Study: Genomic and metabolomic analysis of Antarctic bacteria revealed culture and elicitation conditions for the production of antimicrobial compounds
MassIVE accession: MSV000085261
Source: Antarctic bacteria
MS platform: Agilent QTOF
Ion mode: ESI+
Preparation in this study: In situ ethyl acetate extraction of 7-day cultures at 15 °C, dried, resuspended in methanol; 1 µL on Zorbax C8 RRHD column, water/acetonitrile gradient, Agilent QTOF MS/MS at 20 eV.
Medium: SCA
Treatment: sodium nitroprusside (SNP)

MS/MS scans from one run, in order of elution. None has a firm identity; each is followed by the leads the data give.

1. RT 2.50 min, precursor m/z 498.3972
426.4247:3 396.2104:2 374.9359:8 133.0841:34(C6H13O3+) 97.0989:10 91.0727:6 89.0593:100(C4H9O2+) 85.0986:18 73.0634:21(C4H9O+) 71.0839:43(C5H11+) 59.0482:5(C3H7O+) 58.0734:8 57.0687:53(C4H9+) 55.0507:6
Result: Tentatively CCCCCCCCCCCOCCOCCOCCOCCOCCOCCOCCO or a related isomer (C25H52O8, [M+NH4]+). Class: Organooxygen compounds.
Ranked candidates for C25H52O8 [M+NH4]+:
- CCCCCCCCCCCOCCOCCOCCOCCOCCOCCOCCO, p=0.55
- something else, p=0.45

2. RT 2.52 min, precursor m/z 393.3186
393.3168:11(precursor) 336.2477:4 335.3197:5 243.2249:7 177.1151:14 151.0951:20(C6H15O4+) 134.0443:6 133.0836:51 107.0667:6 90.0624:9 89.0599:100 85.1005:39(C6H13+) 71.0862:74(C5H11+) 57.0685:26(C4H9+)
Result: Tentatively 2-[2-[2-[2-(2-undecoxyethoxy)ethoxy]ethoxy]ethoxy]ethanol, CCCCCCCCCCCOCCOCCOCCOCCOCCO or a related isomer (C21H44O6, [M+H]+). Class: Organooxygen compounds.
Ranked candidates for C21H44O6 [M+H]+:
- 2-[2-[2-[2-(2-undecoxyethoxy)ethoxy]ethoxy]ethoxy]ethanol, CCCCCCCCCCCOCCOCCOCCOCCOCCO, p=0.69
- something else, p=0.31

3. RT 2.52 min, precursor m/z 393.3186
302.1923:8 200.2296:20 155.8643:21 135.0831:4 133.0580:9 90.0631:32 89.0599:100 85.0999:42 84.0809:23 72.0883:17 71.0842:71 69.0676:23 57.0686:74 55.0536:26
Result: Small ions: 89.0599 C4H9O2+, 85.0999 C6H13+, 84.0809 C5H10N+, 71.0842 C5H11+, 57.0686 C4H9+, 55.0536 C4H7+. Often a marker: 89.0599 (polyethylene glycol unit), 84.0809 (lysine or pipecolate immonium); isomers are possible.

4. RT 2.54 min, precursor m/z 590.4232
590.4260:100(precursor) 574.3987:6(C30H56NO9+) 573.4001:16(C31H57O9+) 486.3453:4(C26H48NO7+) 291.2344:5 247.2029:2(C17H27O+) 221.1330:1(C17H17+) 211.1393:2 177.1071:5 134.0827:2 133.0850:10 132.0734:3 131.0625:2 89.0603:6
Result: Tentative composition C31H60NO9+.

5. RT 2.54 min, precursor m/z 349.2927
293.1616:3 218.9922:14 195.1161:6 151.0914:20 133.0831:19 117.0865:14 107.0732:33 90.0597:10 89.0585:100 85.1014:32(C6H13+) 71.0814:22 57.0688:47(C4H9+)
Result: Ion formula C19H41O5+; adduct and structure open. This scan alone may not settle the call.

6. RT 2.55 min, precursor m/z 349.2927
230.1018:5 197.1354:12 89.0570:6 73.0597:20 71.0839:9(C5H11+) 58.0725:23 57.0691:100(C4H9+)
Result: Ion formula C19H41O5+; adduct and structure open. This scan alone may not settle the call.

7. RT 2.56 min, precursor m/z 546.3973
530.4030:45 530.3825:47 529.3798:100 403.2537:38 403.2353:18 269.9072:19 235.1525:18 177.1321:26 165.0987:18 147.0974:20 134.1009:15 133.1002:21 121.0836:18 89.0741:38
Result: Ion formula C29H56NO8+; adduct and structure open. This scan alone may not settle the call.

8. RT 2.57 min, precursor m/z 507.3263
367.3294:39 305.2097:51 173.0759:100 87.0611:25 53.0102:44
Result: Tentative composition C27H48NaO7+. This ion alone may not settle the call.

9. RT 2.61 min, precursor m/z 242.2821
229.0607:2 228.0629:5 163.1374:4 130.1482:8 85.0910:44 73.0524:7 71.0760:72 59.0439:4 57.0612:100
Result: Ion formula C16H36N+; adduct and structure open. This scan alone may not settle the call. Some main peaks are unassigned, so the spectrum may be mixed.

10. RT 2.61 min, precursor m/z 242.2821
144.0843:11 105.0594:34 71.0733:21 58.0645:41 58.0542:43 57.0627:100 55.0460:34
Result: Ion formula C16H36N+; adduct and structure open. This scan alone may not settle the call. Some main peaks are unassigned, so the spectrum may be mixed.

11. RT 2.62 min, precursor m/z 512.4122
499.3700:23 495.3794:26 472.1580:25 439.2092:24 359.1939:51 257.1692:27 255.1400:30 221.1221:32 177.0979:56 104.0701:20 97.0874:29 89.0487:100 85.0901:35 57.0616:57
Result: Tentative composition C26H58NO8+. This scan alone may not settle the call. Some main peaks are unassigned, so the spectrum may be mixed.

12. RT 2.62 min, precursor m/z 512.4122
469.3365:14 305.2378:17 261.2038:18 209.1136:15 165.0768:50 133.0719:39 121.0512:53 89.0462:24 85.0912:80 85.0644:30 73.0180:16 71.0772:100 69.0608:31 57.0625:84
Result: Ion formula C26H58NO8+; adduct and structure open. This scan alone may not settle the call. Some main peaks are unassigned, so the spectrum may be mixed.

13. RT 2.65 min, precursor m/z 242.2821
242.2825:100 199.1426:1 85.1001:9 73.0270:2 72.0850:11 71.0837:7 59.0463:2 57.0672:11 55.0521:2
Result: Ion formula C16H36N+; adduct and structure open. This scan alone may not settle the call.

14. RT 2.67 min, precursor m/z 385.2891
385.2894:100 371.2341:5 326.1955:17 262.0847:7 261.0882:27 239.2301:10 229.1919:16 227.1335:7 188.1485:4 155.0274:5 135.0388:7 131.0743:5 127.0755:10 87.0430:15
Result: Ion formula C20H42NaO5+; adduct and structure open. This ion alone may not settle the call.

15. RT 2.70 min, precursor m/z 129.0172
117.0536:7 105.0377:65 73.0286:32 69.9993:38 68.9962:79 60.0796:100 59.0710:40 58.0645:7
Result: Ion formula C5H5O4+; adduct and structure open. This scan alone may not settle the call. Some main peaks are unassigned, so the spectrum may be mixed.

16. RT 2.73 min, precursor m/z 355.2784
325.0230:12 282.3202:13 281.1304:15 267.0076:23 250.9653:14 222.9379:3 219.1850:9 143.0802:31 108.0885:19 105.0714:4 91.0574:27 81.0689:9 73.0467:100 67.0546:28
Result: Reads as siloxane background ion. This scan alone may not settle the call.

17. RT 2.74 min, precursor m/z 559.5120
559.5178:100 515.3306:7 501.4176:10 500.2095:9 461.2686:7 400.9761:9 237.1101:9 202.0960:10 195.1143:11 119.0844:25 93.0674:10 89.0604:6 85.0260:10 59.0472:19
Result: Ion formula C34H68N2NaO2+; adduct and structure open. This ion alone may not settle the call.

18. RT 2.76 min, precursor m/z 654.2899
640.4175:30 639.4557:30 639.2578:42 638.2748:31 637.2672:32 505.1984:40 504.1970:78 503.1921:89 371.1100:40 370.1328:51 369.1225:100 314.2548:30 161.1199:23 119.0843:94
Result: Precursor loses NH3 to 637.2672.

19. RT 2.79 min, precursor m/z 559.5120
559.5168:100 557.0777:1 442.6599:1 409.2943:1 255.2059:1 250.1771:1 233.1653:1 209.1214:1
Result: Tentative composition C34H68N2NaO2+. This ion alone may not settle the call.

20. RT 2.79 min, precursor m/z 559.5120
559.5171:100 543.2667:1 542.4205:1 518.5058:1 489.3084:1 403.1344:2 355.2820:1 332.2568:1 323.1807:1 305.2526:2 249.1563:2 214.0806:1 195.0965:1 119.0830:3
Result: Tentative composition C34H68N2NaO2+. This ion alone may not settle the call.

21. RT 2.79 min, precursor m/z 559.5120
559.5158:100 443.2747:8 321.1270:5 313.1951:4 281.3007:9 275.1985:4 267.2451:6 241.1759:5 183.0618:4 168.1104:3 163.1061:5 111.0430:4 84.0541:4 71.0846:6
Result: Ion formula C34H68N2NaO2+; adduct and structure open. This ion alone may not settle the call.

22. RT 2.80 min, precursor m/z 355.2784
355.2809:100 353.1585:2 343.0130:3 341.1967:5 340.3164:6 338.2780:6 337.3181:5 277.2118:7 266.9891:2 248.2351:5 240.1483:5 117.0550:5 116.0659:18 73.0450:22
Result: Reads as siloxane background ion. This scan alone may not settle the call.

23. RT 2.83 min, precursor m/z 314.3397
314.3381:5(precursor) 298.3315:5 297.3358:26 296.3295:100(C20H42N+) 170.0968:3 111.1138:2 97.0995:19(C7H13+) 83.0859:17(C6H11+) 74.0958:2 71.0854:8(C5H11+) 70.0740:2 69.0676:17 57.0695:26(C4H9+) 55.0537:13(C4H7+)
Result: A weak lead: SPB 20:0;O, C20H43NO, [M+H]+.

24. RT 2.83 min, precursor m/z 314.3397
297.3250:5 296.3361:10 258.1469:5 172.0758:9 97.0997:9(C7H13+) 81.0444:5 72.0855:17 71.0837:12(C5H11+) 71.0706:14 69.0692:63(C5H9+) 59.0487:6(C3H7O+) 58.0643:57(C3H8N+) 57.0699:100(C4H9+) 55.0541:93(C4H7+)
Result: A weak lead: SPB 20:0;O, C20H43NO, [M+H]+.

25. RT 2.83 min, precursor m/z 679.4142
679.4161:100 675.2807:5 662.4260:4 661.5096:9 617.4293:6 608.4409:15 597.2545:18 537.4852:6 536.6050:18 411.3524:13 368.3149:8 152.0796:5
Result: Tentative composition C39H60NaO8+. This ion alone may not settle the call.

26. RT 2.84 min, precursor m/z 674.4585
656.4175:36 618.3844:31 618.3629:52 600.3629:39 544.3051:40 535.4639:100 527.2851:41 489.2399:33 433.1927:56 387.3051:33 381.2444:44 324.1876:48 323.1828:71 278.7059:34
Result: Tentative composition C39H64NO8+. This scan alone may not settle the call.

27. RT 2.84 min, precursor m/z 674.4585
392.3760:47 348.2158:42(C20H30NO4+) 324.1828:65(C17H26NO5+) 323.1821:100(C18H27O5+) 260.1669:41 242.2834:45(C16H36N+) 220.1736:59 219.1716:38(C15H23O+) 123.1156:58(C9H15+) 119.0850:62(C9H11+) 108.0473:42 94.0697:51 89.0600:40 59.0487:55(C3H7O+)
Result: Tentative composition C39H64NO8+. This scan alone may not settle the call.

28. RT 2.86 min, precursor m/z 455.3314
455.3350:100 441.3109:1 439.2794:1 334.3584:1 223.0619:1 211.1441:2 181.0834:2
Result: Tentative composition C24H48NaO6+. This scan alone may not settle the call.

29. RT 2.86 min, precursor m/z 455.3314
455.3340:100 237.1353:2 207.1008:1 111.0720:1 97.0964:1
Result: Tentative composition C24H48NaO6+. This scan alone may not settle the call.
